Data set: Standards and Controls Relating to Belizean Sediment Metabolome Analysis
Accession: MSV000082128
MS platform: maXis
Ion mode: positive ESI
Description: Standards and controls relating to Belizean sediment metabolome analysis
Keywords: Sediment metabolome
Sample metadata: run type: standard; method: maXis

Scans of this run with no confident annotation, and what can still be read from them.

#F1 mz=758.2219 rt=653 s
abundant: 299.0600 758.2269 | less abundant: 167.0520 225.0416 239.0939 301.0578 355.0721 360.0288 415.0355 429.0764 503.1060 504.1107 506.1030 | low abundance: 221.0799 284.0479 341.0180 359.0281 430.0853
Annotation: Likely siloxane background ion. This scan alone may not settle the call.

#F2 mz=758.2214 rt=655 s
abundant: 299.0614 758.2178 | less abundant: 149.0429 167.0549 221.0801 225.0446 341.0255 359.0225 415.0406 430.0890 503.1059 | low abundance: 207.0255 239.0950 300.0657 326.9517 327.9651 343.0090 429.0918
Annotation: Likely siloxane background ion. This scan alone may not settle the call.

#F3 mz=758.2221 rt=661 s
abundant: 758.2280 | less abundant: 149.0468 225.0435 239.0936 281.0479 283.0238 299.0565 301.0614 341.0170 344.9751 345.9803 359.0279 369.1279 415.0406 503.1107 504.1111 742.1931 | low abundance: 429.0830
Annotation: Likely siloxane background ion. This scan alone may not settle the call.

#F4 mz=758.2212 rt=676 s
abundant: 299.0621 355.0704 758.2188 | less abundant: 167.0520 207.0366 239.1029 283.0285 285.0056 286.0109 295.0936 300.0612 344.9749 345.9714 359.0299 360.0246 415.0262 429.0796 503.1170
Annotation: Likely siloxane background ion. This scan alone may not settle the call.

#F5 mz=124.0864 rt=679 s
abundant: 124.0865 [precursor] | low abundance: 83.0597 [C4H7N2+] 101.9467
Annotation: The ion is C6H10N3+. This scan alone may not settle the call.

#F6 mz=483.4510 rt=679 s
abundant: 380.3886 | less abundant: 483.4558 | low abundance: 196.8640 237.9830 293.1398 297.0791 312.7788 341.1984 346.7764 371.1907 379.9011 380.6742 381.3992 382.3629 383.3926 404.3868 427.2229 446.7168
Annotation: Best ion formula, uncertain: C29H59N2O3+.

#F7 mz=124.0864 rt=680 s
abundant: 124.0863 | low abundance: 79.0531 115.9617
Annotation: Likely formula C6H9N3 ([M+H]+, ion C6H10N3+).

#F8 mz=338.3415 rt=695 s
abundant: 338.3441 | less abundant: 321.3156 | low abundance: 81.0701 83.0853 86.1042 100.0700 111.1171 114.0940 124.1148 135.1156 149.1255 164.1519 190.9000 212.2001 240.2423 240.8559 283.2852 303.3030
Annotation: Mass differences fit H2O + NH3 to 303.3030.

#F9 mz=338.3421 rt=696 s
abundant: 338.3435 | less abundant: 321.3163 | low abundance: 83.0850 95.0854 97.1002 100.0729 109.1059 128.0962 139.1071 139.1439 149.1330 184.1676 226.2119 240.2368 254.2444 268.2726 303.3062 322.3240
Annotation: No confident match or formula.

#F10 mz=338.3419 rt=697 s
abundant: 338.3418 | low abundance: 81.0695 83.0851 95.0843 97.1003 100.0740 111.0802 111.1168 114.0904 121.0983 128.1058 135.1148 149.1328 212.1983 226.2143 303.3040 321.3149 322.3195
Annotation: Mass differences fit NH3 to 321.3149, H2O + NH3 to 303.3040.

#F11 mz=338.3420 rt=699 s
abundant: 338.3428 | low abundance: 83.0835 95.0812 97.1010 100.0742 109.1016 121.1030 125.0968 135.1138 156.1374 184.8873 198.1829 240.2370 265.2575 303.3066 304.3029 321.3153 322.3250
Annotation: Not annotated.

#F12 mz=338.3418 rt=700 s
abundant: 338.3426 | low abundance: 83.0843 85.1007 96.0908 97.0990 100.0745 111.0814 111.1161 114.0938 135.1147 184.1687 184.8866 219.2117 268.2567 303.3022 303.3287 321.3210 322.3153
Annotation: Mass differences fit H2O + NH3 to 303.3022.

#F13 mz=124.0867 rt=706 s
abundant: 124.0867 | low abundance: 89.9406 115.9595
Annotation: The ion is C6H10N3+. This scan alone may not settle the call.

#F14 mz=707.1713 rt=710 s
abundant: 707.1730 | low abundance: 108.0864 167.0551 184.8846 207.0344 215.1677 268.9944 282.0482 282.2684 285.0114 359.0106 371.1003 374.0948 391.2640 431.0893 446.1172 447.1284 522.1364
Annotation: Candidate ion formulas, none certain: C22H35N4O22+, score 0.11.

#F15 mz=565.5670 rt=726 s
abundant: 565.5654 [precursor] | less abundant: 282.2775 [C18H36NO+] 310.3102 | low abundance: 87.0575 169.1114 221.0965 281.2993 283.2848 284.8164 299.3063 300.3069 303.1221 311.3170 327.3359 [C20H43N2O+] 355.0687 541.8155 551.4996 563.5290
Annotation: The ion is C36H73N2O2+. Class: Fatty Acyls. This scan alone may not settle the call.

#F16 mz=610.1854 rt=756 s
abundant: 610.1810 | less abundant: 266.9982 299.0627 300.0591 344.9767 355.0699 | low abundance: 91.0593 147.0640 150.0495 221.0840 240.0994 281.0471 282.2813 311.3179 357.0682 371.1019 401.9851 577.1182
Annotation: Likely siloxane background ion. This scan alone may not settle the call.

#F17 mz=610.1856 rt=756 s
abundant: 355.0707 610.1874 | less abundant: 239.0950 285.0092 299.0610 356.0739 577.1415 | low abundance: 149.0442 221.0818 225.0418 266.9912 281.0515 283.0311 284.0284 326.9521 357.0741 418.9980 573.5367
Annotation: Likely siloxane background ion. This scan alone may not settle the call.

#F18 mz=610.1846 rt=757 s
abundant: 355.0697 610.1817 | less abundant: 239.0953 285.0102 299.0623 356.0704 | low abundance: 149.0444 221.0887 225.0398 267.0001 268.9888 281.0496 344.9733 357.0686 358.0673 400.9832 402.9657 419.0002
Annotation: Likely siloxane background ion.

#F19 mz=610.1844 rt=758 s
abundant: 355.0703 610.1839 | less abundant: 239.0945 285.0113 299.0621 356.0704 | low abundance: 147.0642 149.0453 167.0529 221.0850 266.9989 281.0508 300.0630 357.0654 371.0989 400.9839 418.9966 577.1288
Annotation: Likely siloxane background ion.

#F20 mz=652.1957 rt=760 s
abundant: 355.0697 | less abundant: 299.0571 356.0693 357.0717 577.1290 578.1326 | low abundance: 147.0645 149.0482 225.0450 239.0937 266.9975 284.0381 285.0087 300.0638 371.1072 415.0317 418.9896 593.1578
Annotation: Likely siloxane background ion.

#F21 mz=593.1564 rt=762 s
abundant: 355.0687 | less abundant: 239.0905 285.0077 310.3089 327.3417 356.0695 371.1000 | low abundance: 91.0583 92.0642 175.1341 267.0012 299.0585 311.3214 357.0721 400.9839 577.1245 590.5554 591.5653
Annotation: Likely siloxane background ion. This scan alone may not settle the call.

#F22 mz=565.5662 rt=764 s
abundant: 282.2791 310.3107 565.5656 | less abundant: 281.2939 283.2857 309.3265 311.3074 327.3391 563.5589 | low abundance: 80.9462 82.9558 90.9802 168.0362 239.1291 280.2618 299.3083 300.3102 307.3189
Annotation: Best ion formula, uncertain: C36H73N2O2+.

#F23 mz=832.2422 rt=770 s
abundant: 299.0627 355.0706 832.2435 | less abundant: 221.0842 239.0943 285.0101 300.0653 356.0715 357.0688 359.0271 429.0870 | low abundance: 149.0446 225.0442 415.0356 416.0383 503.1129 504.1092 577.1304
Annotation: No annotation.

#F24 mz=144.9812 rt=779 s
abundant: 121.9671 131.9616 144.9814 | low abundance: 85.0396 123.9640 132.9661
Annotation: Best ion formula, uncertain: C2H7ClO3P+. This scan alone may not settle the call. Much of the strong signal is not assigned to this ion.

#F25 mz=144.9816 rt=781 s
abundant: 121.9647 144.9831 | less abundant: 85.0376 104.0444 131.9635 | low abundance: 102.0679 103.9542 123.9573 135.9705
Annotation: Likely inorganic or metal-containing ion.
